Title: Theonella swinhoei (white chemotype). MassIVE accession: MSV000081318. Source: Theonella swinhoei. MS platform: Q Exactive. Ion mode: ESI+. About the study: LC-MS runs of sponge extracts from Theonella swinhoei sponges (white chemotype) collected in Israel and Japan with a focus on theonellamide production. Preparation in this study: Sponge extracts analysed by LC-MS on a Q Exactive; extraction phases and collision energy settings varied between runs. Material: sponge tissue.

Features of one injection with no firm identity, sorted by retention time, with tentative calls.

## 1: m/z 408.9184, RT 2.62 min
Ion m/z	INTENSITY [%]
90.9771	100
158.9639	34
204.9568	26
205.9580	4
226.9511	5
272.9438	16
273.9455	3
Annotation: Likely inorganic or metal-containing ion. (p = 0.80)

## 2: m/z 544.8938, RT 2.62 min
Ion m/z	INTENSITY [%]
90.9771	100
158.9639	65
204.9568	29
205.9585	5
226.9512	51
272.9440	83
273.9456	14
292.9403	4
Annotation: Likely inorganic or metal-containing ion. (p = 0.80)

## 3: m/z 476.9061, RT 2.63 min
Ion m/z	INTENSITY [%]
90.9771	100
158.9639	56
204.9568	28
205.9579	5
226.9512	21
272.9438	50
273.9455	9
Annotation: Likely inorganic or metal-containing ion. (p = 0.80)

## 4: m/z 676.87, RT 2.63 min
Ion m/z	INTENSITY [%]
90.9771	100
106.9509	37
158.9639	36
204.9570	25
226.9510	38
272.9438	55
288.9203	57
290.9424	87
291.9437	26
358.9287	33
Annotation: Likely inorganic or metal-containing ion. (p = 0.80)

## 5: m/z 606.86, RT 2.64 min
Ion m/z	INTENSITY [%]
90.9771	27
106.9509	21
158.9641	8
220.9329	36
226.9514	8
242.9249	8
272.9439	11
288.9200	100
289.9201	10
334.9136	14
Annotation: Likely inorganic or metal-containing ion. (p = 0.80)

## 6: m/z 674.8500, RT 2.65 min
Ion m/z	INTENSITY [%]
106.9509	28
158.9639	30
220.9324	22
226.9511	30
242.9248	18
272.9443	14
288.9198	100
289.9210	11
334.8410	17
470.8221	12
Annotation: Likely inorganic or metal-containing ion. (p = 0.80)

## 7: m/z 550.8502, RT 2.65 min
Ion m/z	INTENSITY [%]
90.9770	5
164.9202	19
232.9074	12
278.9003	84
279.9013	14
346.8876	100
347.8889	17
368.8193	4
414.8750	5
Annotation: Likely inorganic or metal-containing ion. (p = 0.80)

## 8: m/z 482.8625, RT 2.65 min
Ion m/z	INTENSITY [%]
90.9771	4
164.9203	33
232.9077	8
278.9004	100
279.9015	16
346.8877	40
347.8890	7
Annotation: Likely inorganic or metal-containing ion. (p = 0.80)

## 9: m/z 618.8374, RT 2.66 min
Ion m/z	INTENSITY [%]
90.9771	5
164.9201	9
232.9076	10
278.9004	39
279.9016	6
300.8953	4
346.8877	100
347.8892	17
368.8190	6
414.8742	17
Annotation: Likely inorganic or metal-containing ion. (p = 0.80)

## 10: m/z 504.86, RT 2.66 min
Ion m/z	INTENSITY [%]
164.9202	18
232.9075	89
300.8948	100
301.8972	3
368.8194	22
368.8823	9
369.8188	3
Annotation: Likely inorganic or metal-containing ion. (p = 0.80)

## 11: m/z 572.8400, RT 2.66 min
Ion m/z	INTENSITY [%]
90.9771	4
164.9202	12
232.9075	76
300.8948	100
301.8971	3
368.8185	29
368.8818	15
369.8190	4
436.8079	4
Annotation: Likely inorganic or metal-containing ion. (p = 0.80)

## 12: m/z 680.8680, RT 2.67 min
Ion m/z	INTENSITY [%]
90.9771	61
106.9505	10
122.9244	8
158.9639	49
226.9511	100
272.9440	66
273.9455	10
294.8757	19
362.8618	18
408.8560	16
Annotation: Likely inorganic or metal-containing ion. (p = 0.80)

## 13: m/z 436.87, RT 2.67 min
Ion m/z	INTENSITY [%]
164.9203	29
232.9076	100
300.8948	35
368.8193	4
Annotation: Likely inorganic or metal-containing ion. (p = 0.80)

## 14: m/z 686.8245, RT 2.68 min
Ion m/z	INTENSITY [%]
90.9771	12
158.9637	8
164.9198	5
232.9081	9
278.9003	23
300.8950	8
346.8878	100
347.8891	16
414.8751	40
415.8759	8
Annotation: Likely inorganic or metal-containing ion. (p = 0.80)

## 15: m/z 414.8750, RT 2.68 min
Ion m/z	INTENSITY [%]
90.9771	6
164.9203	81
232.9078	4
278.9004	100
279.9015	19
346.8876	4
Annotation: Likely inorganic or metal-containing ion. (p = 0.80)
